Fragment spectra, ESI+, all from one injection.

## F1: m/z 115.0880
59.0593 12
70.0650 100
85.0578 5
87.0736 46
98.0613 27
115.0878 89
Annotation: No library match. No confident formula. Precursor loses NH3 to 98.0613. Small ions: 70.0650 C4H8N+. Often a marker: 70.0650 (proline immonium); isomers are possible. tR 11.9 min. Collision energy 50.

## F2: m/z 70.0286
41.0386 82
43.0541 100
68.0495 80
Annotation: Composition C3H4NO+; not identified further. A better scan would help confirm this. The spectrum may be mixed. tR 11.9 min. Collision energy 50.

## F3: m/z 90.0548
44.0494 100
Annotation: Tentatively Alanine, CC(N)C(=O)O (C3H7NO2, [M+H]+). Likely class: Carboxylic acids and derivatives. Confidence 0.51. tR 11.9 min. Collision energy 50.
Candidates for C3H7NO2 [M+H]+, with the chance of each: Alanine, CC(N)C(=O)O, p=51%; Sarcosine, CNCC(=O)O, p=13%; something else, p=36%
Peak formulas, by exact mass: 44.0494 C2H6N+ (loss of CH2O2)

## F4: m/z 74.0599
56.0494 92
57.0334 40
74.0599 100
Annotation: Composition C3H8NO+; not identified further. May be an in-source fragment. Confidence 1.00. The spectrum may be mixed. tR 11.9 min. Collision energy 50.
Peak formulas, by exact mass: 74.0599 precursor; 57.0334 C3H5O+ (loss of NH3); 56.0494 C3H6N+ (loss of H2O)

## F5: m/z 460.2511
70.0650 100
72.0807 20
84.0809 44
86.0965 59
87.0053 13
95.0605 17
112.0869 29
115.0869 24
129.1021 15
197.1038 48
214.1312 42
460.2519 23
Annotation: Tentative composition C18H34N7O7+. Confidence 0.75. tR 11.9 min. Collision energy 50.
Peak formulas, by exact mass: 460.2519 precursor; 197.1038 C8H13N4O2+; 129.1021 C6H13N2O+; 115.0869 C5H11N2O+; 112.0869 C5H10N3+; 95.0605 C5H7N2+; 86.0965 C5H12N+; 84.0809 C5H10N+; 72.0807 C4H10N+; 70.0650 C4H8N+

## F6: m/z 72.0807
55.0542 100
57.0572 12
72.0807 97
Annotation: Composition C4H10N+; not identified further. Confidence 1.00. tR 11.9 min. Collision energy 50.
Peak formulas, by exact mass: 72.0807 precursor; 55.0542 C4H7+ (loss of NH3)

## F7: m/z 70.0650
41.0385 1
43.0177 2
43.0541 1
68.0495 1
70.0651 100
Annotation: Composition C4H8N+; not identified further. tR 11.9 min. Collision energy 50.

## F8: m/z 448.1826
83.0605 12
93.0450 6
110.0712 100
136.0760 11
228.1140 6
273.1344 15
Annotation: [M+H]+ of C20H25N5O7; a weak lead is NC(Cc1cnc[nH]1)C(=O)NC(Cc1ccc(O)cc1)C(=O)NC(CCC(=O)O)C(=O)O or something close to it. Confidence 0.68. tR 11.9 min. Collision energy 50.
Candidates for C20H25N5O7 [M+H]+, with the chance of each: NC(Cc1cnc[nH]1)C(=O)NC(Cc1ccc(O)cc1)C(=O)NC(CCC(=O)O)C(=O)O, p=68%; something else, p=32%
Peak formulas, by exact mass: 273.1344 C14H17N4O2+; 136.0760 C8H10NO+; 110.0712 C5H8N3+; 93.0450 C5H5N2+; 83.0605 C4H7N2+

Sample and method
Organism or sample type: Escherichia coli
Instrument: Thermo Orbitrap Exploris 240
Time: 0 h
Strain: clinical isolate
Material: culture supernatant
Dose: 4x MIC
Data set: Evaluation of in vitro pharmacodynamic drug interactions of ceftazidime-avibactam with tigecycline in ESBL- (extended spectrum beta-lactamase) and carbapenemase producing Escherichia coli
